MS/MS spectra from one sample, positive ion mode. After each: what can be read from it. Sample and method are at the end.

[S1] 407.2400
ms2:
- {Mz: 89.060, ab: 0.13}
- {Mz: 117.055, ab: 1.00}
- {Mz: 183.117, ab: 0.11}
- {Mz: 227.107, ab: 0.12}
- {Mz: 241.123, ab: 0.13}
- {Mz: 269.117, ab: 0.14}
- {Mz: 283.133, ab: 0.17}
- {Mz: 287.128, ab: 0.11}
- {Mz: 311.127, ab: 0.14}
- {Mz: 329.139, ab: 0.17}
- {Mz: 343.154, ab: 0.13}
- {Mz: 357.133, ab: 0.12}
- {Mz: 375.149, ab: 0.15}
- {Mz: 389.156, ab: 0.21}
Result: Low-mass fragments fit 117.055 C5H9O3+, 89.060 C4H9O2+. RT = 6.3 min

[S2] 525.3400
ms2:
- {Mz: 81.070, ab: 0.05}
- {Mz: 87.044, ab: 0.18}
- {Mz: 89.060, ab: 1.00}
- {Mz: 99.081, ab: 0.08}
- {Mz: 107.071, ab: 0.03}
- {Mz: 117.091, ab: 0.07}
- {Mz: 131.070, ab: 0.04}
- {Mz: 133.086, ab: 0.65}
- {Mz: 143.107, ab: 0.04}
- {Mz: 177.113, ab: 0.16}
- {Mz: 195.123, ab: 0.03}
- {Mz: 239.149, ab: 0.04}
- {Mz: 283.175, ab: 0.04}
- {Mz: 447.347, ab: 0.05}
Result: Tentative formulas, best first: C27H50NaO8+, score 0.12. Low-mass fragments fit 133.086 C6H13O3+, 117.091 C6H13O2+, 99.081 C6H11O+, 89.060 C4H9O2+, 87.044 C4H7O2+, 81.070 C6H9+. Commonly read as 133.086 (polyethylene glycol unit), 89.060 (polyethylene glycol unit), though other structures fit. RT = 6.3 min

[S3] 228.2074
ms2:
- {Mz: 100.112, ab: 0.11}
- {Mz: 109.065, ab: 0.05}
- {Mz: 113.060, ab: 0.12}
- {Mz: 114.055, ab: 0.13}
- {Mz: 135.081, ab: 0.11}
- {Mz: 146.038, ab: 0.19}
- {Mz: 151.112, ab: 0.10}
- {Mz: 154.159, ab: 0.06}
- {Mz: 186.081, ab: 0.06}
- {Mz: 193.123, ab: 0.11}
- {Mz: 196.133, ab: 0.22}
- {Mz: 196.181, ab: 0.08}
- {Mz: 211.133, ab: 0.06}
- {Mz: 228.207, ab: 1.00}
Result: Best ion formula, uncertain: C12H26N3O+. A better scan would help confirm this. RT = 6.4 min

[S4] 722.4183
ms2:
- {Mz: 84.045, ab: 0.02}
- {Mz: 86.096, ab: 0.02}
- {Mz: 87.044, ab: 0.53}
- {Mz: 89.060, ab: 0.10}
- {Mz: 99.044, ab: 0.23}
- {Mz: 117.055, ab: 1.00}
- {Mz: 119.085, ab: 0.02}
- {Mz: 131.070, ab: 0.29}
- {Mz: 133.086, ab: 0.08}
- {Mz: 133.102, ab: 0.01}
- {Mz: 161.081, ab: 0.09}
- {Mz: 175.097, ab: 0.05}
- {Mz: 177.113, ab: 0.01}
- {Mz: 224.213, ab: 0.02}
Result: Tentatively COC(=O)CCOCCOCCOCCOCCOCCOCCOCCOCCOCCOCCOCCOCCOCC(=O)OC or a related isomer (C31H60O17, [M+NH4]+). Likely class: Carboxylic acids and derivatives. Confidence 0.51. RT = 6.4 min.
Candidates for C31H60O17 [M+NH4]+, with the chance of each: 28% COC(=O)CCOCCOCCOCCOCCOCCOCCOCCOCCOCCOCCOCCOCCOCC(=O)OC | 22% COC(=O)CCOCCOCCOCCOCCOCCOCCOCCOCCOCCOCCOCCOCCOCCC(=O)O | 50% not listed
Fragment ions: 87.044 C4H7O2+ | 89.060 C4H9O2+ | 99.044 C5H7O2+ | 117.055 C5H9O3+ | 131.070 C6H11O3+ | 133.086 C6H13O3+ | 161.081 C7H13O4+ | 175.097 C8H15O4+

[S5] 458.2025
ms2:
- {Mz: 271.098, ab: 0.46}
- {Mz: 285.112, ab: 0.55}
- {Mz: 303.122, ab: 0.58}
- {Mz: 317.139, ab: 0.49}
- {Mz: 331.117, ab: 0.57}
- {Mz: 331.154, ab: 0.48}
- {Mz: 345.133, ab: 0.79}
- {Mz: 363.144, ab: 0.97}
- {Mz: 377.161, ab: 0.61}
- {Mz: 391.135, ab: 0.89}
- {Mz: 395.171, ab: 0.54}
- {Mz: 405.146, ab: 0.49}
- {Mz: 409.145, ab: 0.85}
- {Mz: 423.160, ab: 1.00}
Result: Ion C21H32NO10+, likely [M+NH4]+ of C21H28O10; structure open. Confidence 0.95. RT = 6.5 min.
Fragment ions: 317.139 C18H21O5+ | 331.117 C18H19O6+ | 331.154 C19H23O5+ | 345.133 C19H21O6+ | 363.144 C19H23O7+ (loss of C2H9NO3) | 377.161 C20H25O7+ (loss of CH7NO3) | 395.171 C20H27O8+ (loss of CH5NO2)

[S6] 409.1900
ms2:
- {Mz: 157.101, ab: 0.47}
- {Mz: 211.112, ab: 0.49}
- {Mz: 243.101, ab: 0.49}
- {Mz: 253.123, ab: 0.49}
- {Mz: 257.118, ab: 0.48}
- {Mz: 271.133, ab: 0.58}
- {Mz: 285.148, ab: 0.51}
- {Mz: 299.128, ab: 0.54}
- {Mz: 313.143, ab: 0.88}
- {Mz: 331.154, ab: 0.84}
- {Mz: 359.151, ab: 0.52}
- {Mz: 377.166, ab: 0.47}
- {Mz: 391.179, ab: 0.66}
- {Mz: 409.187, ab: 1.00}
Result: Reads as calcium adduct ion (CaC17H36NO5Cl+). Confidence 0.80. RT = 6.5 min

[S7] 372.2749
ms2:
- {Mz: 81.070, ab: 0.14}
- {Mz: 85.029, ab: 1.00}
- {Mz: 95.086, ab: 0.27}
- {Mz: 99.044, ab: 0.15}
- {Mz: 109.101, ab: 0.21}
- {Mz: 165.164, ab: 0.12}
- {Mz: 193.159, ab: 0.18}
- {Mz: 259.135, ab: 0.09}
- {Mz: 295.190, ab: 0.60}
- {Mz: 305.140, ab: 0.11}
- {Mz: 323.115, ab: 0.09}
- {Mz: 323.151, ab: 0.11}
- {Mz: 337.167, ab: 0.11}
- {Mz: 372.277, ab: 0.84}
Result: Tentative formulas, best first: C20H38NO5+, score 0.61. Assuming C20H38NO5+: fragments: 295.190 C17H27O4+, 193.159 C13H21O+, 165.164 C12H21+, 109.101 C8H13+, 99.044 C5H7O2+, 95.086 C7H11+, 85.029 C4H5O2+, 81.070 C6H9+. RT = 6.5 min

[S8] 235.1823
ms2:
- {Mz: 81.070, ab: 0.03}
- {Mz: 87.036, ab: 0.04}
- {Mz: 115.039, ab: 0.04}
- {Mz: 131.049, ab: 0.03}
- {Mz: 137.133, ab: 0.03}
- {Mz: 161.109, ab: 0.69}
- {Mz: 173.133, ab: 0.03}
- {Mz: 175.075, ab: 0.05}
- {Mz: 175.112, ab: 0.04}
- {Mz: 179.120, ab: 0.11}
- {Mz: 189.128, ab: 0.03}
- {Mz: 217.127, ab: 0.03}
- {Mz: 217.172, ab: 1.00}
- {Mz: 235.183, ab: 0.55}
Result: Ion C12H28O2P+, likely [M+H]+ of C12H27O2P; structure open. Confidence 0.81. RT = 6.5 min.
Fragment ions: 179.120 C8H20O2P+ (loss of C4H8) | 235.183 precursor

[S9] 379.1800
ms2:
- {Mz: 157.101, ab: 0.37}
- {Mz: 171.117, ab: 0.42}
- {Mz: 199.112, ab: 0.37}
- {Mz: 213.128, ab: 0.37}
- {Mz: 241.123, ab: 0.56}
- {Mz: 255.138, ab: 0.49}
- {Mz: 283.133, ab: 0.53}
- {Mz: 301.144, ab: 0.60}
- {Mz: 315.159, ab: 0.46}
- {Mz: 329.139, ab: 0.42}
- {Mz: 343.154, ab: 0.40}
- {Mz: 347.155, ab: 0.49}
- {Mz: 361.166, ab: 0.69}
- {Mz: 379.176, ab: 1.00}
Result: Reads as calcium adduct ion (CaC16H34NO4Cl+). Confidence 0.55. RT = 6.6 min

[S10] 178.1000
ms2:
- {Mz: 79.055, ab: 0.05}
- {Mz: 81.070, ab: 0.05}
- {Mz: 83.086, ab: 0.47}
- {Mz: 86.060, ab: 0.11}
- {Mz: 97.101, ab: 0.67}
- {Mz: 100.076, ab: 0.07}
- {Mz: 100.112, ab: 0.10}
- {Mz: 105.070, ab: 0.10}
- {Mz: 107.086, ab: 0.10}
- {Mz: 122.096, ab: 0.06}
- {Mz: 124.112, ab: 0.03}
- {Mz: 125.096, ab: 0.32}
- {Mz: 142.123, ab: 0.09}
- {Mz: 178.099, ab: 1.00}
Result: Tentatively 8-chlorooctanamide, NC(=O)CCCCCCCCl (C8H16ClNO, [M+H]+). Likely class: Fatty Acyls. Confidence 0.64. RT = 6.6 min.
Candidates for C8H16ClNO [M+H]+, with the chance of each: 64% 8-chlorooctanamide, NC(=O)CCCCCCCCl | 36% not listed
Fragment ions: 79.055 C6H7+ (loss of C2H10ClNO) | 81.070 C6H9+ (loss of C2H8ClNO) | 83.086 C6H11+ (loss of C2H6ClNO) | 86.060 C4H8NO+ (loss of C4H9Cl) | 97.101 C7H13+ (loss of CH4ClNO) | 100.076 C5H10NO+ (loss of C3H7Cl) | 100.112 C6H14N+ (loss of C2H3ClO) | 124.112 C8H14N+ (loss of H3ClO) | 142.123 C8H16NO+ (loss of HCl) | 178.099 precursor

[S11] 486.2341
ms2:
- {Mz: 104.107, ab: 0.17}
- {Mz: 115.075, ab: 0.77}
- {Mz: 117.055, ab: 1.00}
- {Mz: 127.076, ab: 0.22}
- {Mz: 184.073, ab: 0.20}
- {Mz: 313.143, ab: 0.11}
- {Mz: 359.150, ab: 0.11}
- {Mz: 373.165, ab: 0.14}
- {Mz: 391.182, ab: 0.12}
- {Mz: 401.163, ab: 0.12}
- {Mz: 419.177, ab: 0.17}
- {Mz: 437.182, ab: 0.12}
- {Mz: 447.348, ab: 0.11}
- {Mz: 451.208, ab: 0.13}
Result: Ion C23H36NO10+, likely [M+NH4]+ of C23H32O10; structure open. A better scan would help confirm this. Confidence 0.92. RT = 6.6 min.
Fragment ions: 115.075 C6H11O2+ | 117.055 C5H9O3+ | 127.076 C7H11O2+ | 184.073 C9H12O4+• | 359.150 C20H23O6+ | 373.165 C21H25O6+ | 437.182 C22H29O9+ (loss of CH7NO)

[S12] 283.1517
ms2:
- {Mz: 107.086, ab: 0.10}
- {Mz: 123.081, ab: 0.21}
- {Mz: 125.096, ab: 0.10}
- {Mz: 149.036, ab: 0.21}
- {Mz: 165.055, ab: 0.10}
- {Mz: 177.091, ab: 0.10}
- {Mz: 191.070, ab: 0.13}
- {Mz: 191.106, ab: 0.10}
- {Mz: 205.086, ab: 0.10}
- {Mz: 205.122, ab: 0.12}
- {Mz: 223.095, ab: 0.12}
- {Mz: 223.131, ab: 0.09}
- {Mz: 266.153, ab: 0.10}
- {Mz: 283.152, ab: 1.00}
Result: Losses from the precursor: C2H4O2 to 223.131. Low-mass fragments fit 125.096 C8H13O+, 107.086 C8H11+. RT = 6.6 min

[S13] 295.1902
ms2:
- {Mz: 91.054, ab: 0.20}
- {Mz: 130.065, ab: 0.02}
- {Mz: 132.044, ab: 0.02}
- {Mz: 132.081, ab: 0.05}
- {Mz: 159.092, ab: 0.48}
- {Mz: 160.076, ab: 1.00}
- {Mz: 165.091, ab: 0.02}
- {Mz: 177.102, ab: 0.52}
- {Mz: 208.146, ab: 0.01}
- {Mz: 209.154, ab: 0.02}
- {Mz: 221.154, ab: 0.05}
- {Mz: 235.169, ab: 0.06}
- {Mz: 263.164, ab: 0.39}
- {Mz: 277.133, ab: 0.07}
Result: Losses from the precursor: CH4O to 263.164. Low-mass fragments fit 159.092 C10H11N2+, 132.081 C9H10N+, 91.054 C7H7+. Commonly read as 159.092 (tryptophan immonium), 91.054 (benzyl or tropylium), though other structures fit. RT = 6.7 min

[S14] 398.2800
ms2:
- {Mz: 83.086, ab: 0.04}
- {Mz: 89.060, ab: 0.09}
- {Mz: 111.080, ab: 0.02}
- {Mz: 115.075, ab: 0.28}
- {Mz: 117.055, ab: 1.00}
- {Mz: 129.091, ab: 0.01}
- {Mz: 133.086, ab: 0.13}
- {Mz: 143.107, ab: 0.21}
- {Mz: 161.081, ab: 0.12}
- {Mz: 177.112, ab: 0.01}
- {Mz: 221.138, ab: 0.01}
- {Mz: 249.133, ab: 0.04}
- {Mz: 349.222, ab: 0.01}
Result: Low-mass fragments fit 161.081 C7H13O4+, 143.107 C8H15O2+, 133.086 C6H13O3+, 117.055 C5H9O3+, 115.075 C6H11O2+, 89.060 C4H9O2+. RT = 6.7 min

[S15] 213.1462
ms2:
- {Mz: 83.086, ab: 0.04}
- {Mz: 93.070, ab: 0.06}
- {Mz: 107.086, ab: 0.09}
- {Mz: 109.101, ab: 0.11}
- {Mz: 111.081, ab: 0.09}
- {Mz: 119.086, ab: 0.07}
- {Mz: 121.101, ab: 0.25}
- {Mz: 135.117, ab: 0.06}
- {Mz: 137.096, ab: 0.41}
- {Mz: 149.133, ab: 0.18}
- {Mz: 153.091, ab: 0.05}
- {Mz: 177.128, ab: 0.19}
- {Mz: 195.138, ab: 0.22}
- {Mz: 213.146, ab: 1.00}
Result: The ion is C10H22NaO3+. Another ion of the same compound would help confirm this. RT = 6.7 min

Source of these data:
Source given for the study: environmental samples
Acquired on: Q Exactive
Study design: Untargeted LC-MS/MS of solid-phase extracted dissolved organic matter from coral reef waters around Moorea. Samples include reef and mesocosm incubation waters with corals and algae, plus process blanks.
Setting: coral reef, Moorea
Material: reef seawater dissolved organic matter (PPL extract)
Extract: solid-phase extraction (PPL)
Title: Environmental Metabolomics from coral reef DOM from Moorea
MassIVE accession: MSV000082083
